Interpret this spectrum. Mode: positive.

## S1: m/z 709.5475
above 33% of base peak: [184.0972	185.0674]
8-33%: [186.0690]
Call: Tentatively the lipid PC 29:0 (C37H74NO8P, [M+NH4]+). This scan alone may not settle the call. Elutes at 51.4 min.
Peak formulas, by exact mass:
185.0674 = C4H14N2O4P+
184.0972 = C9H14NO3+

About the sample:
Organism or sample type: Homo sapiens
MS platform: LTQ Orbitrap Velos
Study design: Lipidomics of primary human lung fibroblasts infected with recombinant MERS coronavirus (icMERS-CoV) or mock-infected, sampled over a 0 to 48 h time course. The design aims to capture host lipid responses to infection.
Sample: treatment: icMERS-CoV infection; method: lipidomics LC-MS/MS, HSST3 column, positive mode; material: primary lung fibroblasts; time: 36 h
Study: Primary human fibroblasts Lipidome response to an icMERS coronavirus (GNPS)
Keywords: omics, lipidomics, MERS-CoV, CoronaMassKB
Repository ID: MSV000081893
